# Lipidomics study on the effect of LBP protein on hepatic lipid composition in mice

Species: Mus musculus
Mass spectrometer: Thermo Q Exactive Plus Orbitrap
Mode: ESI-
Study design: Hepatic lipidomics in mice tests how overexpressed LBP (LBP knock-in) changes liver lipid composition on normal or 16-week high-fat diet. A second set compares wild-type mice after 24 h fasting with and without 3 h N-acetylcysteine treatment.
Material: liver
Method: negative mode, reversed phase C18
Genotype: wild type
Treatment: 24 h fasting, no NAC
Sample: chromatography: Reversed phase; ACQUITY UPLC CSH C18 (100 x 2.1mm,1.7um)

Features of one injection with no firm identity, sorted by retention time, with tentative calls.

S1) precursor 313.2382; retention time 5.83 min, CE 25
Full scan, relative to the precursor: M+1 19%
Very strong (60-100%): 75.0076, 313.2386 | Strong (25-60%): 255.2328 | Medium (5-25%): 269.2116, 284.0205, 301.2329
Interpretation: Likely formula C18H34O4 ([M-H]-, ion C18H33O4-).

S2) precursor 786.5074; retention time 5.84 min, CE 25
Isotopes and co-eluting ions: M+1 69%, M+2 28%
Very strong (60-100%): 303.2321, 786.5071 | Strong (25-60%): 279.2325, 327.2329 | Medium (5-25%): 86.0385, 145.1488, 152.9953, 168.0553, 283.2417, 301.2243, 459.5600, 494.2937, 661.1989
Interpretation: Likely formula C45H74NO8P ([M-H]-, ion C45H73NO8P-). Class: Glycerophospholipids.
Peaks:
  152.9953 C3H6O5P-
  279.2325 C18H31O2-
  303.2321 C20H31O2-
  327.2329 C22H31O2-
  494.2937 C31H43O3P-•
  786.5071 C45H73NO8P- (precursor)

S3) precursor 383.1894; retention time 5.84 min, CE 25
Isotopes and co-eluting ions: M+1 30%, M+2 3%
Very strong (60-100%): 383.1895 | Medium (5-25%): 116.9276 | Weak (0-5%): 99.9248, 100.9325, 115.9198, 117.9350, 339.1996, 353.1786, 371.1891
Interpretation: Likely iron adduct ion: FeC16H38NO3Cl-.

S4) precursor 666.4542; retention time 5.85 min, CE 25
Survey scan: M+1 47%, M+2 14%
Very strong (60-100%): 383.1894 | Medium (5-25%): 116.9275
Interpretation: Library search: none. Ranked ion formulas (unconfirmed): C44H60NO4- 0.15.

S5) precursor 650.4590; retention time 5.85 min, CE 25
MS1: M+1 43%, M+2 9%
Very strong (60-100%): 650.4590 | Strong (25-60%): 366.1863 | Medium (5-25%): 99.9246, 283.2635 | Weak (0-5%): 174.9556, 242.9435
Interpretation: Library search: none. Ranked ion formulas (unconfirmed): C44H60NO3- 0.62. Under C44H60NO3-: fragment formulas: 366.1863 C26H24NO-, 283.2635 C18H35O2-.

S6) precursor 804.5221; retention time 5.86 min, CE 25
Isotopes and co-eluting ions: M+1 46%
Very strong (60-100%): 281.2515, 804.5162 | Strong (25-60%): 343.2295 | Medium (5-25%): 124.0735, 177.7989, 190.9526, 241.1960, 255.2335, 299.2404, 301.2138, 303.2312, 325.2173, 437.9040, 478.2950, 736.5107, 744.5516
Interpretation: Ion formula C45H75NO9P-; adduct and structure open.

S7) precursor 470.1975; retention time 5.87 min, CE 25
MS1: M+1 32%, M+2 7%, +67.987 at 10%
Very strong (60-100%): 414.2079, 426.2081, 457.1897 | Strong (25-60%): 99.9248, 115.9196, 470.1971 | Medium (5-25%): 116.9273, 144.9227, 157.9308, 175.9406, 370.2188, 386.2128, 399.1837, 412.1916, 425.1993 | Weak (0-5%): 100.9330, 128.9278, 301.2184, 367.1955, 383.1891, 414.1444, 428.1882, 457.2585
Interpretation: Tentative composition C29H28NO5-.
Peaks:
  386.2128 C26H28NO2- loss of C3O3
  399.1837 C26H25NO3-•
  412.1916 C27H26NO3- loss of C2H2O2
  414.2079 C27H28NO3- loss of C2O2
  425.1993 C28H27NO3-•
  426.2081 C28H28NO3- loss of CO2
  457.1897 C28H27NO5-•
  470.1971 C29H28NO5- (precursor)

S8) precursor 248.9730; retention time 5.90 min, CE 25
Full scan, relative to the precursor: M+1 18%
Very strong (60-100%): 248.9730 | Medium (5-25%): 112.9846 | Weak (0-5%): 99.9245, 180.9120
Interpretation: Likely inorganic or metal-containing ion. A better scan would help confirm this.

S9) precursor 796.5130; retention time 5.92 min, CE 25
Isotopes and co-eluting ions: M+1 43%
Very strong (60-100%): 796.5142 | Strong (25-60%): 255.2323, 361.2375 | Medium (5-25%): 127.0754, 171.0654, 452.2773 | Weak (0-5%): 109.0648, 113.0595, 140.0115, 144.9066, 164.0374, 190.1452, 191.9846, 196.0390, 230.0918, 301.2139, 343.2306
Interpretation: Tentative composition C43H75NO10P-.
Peaks:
  109.0648 C7H9O-
  127.0754 C7H11O2-
  140.0115 C2H7NO4P-
  171.0654 C8H11O4-
  190.1452 C9H20NO3-
  255.2323 C16H31O2-
  361.2375 C22H33O4-
  452.2773 C21H43NO7P-
  796.5142 C43H75NO10P- (precursor)

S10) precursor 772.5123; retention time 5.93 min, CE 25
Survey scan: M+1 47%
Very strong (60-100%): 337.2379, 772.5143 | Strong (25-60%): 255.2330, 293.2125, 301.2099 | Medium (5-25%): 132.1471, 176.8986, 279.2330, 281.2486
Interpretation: Tentative composition C41H75NO10P-.
Peaks:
  255.2330 C16H31O2-
  279.2330 C18H31O2-
  281.2486 C18H33O2-
  293.2125 C18H29O3-
  337.2379 C20H33O4-
  772.5143 C41H75NO10P- (precursor)

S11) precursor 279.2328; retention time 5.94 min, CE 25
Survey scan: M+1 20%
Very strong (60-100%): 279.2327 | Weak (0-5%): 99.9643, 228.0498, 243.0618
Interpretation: Tentative composition C18H31O2-. May be an in-source fragment.

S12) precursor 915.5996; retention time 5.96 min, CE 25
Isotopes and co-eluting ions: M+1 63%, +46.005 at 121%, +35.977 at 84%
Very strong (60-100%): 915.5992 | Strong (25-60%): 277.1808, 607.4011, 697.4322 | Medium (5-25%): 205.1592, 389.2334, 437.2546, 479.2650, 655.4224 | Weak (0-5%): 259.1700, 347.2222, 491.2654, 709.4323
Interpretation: Tentatively CC(C)(C)c1cc(CCC(=O)OCC(CO)(COC(=O)CCc2cc(C(C)(C)C)c(O)c(C(C)(C)C)c2)COC(=O)CCc2cc(C(C)(C)C)c(O)c(C(C)(C)C)c2)cc(C(C)(C)C)c1O or a related isomer (C56H84O10, [M-H]-). Class: Benzene and substituted derivatives.
Structure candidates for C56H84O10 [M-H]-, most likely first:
  CC(C)(C)c1cc(CCC(=O)OCC(CO)(COC(=O)CCc2cc(C(C)(C)C)c(O)c(C(C)(C)C)c2)COC(=O)CCc2cc(C(C)(C)C)c(O)c(C(C)(C)C)c2)cc(C(C)(C)C)c1O 0.43
  something else 0.57
Peaks:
  205.1592 C14H21O-
  259.1700 C17H23O2-
  277.1808 C17H25O3-
  389.2334 C23H33O5-
  437.2546 C24H37O7-
  479.2650 C26H39O8-
  607.4011 C38H55O6-
  655.4224 C39H59O8-
  697.4322 C41H61O9-
  709.4323 C42H61O9-
  915.5992 C56H83O10- (precursor)

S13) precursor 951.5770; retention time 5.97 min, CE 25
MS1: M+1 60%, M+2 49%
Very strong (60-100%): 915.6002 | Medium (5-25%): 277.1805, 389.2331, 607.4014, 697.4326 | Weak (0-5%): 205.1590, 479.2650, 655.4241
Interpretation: Likely formula C56H84O10 ([M+Cl]-, ion C56H84ClO10-).
Structure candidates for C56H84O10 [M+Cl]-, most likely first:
  CC(C)(C)c1cc(CCC(=O)OCC(CO)(COC(=O)CCc2cc(C(C)(C)C)c(O)c(C(C)(C)C)c2)COC(=O)CCc2cc(C(C)(C)C)c(O)c(C(C)(C)C)c2)cc(C(C)(C)C)c1O 0.50
  something else 0.50
Peaks:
  205.1590 C14H21O-
  277.1805 C17H25O3-
  389.2331 C23H33O5-
  479.2650 C26H39O8-
  607.4014 C38H55O6-
  697.4326 C41H61O9-
  915.6002 C56H83O10- loss of HCl

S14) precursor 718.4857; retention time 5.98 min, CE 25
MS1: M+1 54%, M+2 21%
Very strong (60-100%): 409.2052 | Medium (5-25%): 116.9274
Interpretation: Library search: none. Ranked ion formulas (unconfirmed): C48H64NO4- 0.09.

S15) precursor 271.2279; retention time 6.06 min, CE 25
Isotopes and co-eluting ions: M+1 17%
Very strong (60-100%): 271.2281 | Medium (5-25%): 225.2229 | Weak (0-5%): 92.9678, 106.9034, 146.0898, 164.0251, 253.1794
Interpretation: Ion formula C16H31O3-; adduct and structure open.
